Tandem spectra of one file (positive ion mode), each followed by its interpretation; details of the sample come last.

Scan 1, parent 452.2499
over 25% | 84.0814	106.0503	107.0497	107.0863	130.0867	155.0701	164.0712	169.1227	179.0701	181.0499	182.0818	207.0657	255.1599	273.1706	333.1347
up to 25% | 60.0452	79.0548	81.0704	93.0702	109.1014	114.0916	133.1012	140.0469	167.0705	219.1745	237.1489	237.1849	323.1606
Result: Fragments with one fitting formula: 169.1227 C10H17O2+, 133.1012 C10H13+, 130.0867 C6H12NO2+, 114.0916 C6H12NO+, 109.1014 C8H13+, 107.0863 C8H11+, 107.0497 C7H7O+, 106.0503 C3H8NO3+, 93.0702 C7H9+, 84.0814 C5H10N+, 81.0704 C6H9+, 79.0548 C6H7+. Commonly read as 84.0814 (lysine or pipecolate immonium), though other structures fit. Observed at 9.0 min.

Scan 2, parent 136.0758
over 25% | 81.0706 [C6H9+]	91.0548 [C7H7+]	122.0367	136.0761 [C8H10NO+ precursor]
up to 25% | 53.0394 [C4H5+]	55.0186 [C3H3O+]	65.0393	66.0471	67.0550 [C5H7+]	79.0550 [C6H7+]	81.0341 [C5H5O+]	93.0705 [C7H9+]	94.0418 [C6H6O+•]	94.0655	94.0738	95.0496 [C6H7O+]	95.0861	107.0497	107.0856	108.0815 [C7H10N+]	109.0652 [C7H9O+]	109.0766	109.1016	119.0613	119.0862	120.0451	122.0730	126.0555
Result: Ion formula C8H10NO+; adduct and structure open. Observed at 9.1 min.

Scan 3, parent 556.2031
over 25% | 107.0497 [C7H7O+]	137.0600 [C8H9O2+]
up to 25% | 70.0658	72.0814	86.0970	108.0531	120.0815	138.0632	517.7116
Result: C25H34NO13+; most likely C25H30O13 as [M+NH4]+. No structure assigned. Observed at 9.1 min.

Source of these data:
Organism or sample type: Cyrtopodium glutiniferum
Instrument: Q Exactive Plus
Preparation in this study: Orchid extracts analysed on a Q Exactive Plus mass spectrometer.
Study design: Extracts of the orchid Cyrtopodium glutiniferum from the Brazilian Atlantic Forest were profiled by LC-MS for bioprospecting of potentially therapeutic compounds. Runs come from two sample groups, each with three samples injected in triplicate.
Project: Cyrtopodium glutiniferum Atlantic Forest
